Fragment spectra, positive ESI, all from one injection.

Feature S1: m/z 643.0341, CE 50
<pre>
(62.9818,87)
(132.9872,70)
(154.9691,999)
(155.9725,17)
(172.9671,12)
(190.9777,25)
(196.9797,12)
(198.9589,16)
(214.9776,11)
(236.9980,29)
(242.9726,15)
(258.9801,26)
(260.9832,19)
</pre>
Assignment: Likely inorganic or metal-containing ion. (p = 0.80).

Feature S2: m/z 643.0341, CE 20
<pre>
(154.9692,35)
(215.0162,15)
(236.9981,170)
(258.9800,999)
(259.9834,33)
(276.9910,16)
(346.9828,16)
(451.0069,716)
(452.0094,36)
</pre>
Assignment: Likely inorganic or metal-containing ion. This scan alone may not settle the call. (p = 0.78).

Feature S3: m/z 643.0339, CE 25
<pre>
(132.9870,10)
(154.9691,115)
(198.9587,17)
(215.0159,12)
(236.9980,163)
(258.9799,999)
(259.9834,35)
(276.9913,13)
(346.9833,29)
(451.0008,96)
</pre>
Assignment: Likely inorganic or metal-containing ion. This scan alone may not settle the call. (p = 0.78).

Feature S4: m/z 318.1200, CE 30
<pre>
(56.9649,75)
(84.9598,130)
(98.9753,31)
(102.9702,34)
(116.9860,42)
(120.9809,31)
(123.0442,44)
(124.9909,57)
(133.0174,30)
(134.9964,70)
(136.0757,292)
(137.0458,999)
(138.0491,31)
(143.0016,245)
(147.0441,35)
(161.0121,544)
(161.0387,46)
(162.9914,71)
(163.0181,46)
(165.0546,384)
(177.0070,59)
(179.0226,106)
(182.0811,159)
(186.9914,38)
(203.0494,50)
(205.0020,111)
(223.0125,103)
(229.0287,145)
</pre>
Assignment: Likely calcium adduct ion: CaC12H24NO6+. (p = 0.63).

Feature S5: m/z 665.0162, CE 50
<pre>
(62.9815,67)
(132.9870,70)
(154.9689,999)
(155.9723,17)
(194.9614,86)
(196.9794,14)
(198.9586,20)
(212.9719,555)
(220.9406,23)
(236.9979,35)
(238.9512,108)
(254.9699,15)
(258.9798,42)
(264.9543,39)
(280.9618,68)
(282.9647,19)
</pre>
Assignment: Likely inorganic or metal-containing ion. (p = 0.80).

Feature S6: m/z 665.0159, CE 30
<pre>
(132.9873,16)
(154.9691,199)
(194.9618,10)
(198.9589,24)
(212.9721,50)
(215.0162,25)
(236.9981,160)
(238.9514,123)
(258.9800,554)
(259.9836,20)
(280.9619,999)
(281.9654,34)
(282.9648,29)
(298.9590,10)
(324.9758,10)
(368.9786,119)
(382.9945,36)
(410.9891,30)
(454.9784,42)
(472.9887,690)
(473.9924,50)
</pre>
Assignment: Likely inorganic or metal-containing ion. (p = 0.80).

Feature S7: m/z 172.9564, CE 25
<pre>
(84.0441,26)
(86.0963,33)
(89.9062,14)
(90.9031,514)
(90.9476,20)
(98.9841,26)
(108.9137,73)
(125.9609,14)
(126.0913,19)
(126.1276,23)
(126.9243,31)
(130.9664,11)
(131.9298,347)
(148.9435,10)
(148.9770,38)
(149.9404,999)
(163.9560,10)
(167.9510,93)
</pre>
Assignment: Likely inorganic or metal-containing ion. (p = 0.80).

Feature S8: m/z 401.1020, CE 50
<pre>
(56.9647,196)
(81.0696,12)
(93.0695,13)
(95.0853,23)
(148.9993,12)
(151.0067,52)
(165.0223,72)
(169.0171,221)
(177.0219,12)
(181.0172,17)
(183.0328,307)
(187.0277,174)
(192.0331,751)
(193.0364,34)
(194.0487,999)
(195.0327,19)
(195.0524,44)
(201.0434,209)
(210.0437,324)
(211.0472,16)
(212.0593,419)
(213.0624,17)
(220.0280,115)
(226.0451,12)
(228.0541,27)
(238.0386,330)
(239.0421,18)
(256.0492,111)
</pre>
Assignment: Likely iron adduct ion: FeC18H23N3O4+. (p = 0.77).

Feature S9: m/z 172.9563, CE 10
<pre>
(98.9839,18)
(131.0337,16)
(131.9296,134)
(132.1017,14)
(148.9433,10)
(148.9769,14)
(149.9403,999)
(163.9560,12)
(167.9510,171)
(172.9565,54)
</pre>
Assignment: Likely inorganic or metal-containing ion. (p = 0.80).

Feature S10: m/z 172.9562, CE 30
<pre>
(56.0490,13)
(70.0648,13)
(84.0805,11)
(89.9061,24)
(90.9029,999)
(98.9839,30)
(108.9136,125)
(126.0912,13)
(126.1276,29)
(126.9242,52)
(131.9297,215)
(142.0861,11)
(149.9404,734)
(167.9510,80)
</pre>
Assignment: Likely inorganic or metal-containing ion. (p = 0.80).

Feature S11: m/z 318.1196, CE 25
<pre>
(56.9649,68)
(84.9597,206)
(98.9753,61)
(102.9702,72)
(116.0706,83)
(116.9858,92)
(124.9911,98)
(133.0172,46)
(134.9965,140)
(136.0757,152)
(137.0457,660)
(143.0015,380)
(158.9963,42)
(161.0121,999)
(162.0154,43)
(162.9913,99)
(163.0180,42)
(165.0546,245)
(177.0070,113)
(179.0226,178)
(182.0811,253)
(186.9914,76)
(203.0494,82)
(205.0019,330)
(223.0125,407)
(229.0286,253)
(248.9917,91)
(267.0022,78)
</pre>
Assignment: Likely calcium adduct ion: CaC12H24NO6+. (p = 0.63).

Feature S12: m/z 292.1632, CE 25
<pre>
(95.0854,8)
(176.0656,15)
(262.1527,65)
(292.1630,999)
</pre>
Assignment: Best ion formula, uncertain: C13H23N3NaO3+. (p = 0.72).
Peaks:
95.0854 C7H11+ (loss of C6H12N3NaO3)
262.1527 C12H21N3NaO2+ (loss of CH2O)
292.1630 precursor

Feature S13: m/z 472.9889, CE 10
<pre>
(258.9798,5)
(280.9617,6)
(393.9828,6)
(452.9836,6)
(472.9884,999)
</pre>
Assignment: Likely inorganic or metal-containing ion. (p = 0.65).

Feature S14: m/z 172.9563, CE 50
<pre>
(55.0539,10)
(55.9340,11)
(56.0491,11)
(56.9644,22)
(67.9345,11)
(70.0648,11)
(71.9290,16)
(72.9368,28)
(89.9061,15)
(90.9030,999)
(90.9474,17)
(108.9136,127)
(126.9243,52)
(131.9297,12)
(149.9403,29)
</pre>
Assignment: Likely inorganic or metal-containing ion. (p = 0.80).

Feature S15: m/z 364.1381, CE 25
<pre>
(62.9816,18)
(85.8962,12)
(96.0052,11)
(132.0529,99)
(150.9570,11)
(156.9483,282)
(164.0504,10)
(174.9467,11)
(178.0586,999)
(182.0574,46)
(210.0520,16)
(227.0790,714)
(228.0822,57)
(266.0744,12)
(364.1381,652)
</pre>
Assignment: Tentatively tryptophylhistidine, NC(Cc1c[nH]c2ccccc12)C(=O)NC(Cc1cnc[nH]1)C(=O)O or a related isomer (C17H19N5O3, [M+Na]+). (p = 0.50).
Structure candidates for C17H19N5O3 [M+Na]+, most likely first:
His Trp from METLIN, NC(Cc1cnc[nH]1)C(=O)NC(Cc1c[nH]c2ccccc12)C(=O)O 0.28
tryptophylhistidine, NC(Cc1c[nH]c2ccccc12)C(=O)NC(Cc1cnc[nH]1)C(=O)O 0.22
other 0.50
Peaks:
132.0529 C5H7N3Na+
178.0586 C6H9N3NaO2+ (loss of C11H10N2O)
182.0574 C10H9NNaO+ (loss of C7H10N4O2)
227.0790 C11H12N2NaO2+ (loss of C6H7N3O)
364.1381 precursor

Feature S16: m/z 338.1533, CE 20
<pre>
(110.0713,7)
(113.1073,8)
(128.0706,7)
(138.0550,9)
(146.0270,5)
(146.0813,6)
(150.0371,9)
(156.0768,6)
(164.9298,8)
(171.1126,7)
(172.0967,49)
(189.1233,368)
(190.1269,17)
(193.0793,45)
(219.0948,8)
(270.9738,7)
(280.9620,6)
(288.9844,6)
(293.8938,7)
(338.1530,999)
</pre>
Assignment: Best ion formula, uncertain: C16H24N3O3S+. (p = 0.56).
Peaks:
172.0967 C8H14NO3+ (loss of C8H10N2S)
189.1233 C8H17N2O3+ (loss of C8H7NS)
193.0793 C10H13N2S+ (loss of C6H11NO3)
338.1530 precursor

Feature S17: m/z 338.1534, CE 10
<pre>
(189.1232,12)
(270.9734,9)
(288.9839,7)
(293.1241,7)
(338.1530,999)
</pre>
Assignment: Ion formula C16H24N3O3S+; adduct and structure open. This scan alone may not settle the call.

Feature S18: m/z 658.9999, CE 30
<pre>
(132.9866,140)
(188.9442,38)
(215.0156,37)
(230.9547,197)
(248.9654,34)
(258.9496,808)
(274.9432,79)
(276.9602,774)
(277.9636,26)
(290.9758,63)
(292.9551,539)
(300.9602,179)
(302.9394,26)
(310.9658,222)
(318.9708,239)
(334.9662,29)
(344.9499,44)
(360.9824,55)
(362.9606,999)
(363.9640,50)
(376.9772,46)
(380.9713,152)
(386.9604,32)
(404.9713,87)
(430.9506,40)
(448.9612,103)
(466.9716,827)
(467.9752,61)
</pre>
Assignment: Likely inorganic or metal-containing ion. (p = 0.80).

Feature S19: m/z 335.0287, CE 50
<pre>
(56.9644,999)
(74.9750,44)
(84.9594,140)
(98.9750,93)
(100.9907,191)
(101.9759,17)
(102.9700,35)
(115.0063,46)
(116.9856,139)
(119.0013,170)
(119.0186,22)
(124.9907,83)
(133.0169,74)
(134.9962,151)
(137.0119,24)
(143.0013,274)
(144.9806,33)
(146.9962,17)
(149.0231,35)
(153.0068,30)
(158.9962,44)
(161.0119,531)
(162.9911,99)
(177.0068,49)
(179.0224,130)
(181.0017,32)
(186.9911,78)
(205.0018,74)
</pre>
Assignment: Likely calcium adduct ion: CaC10H15O10+. (p = 0.86).

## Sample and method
Organism listed for the study: Homo sapiens
Project: Recurrent unidentified spectra of human plasma (consensus spectra)
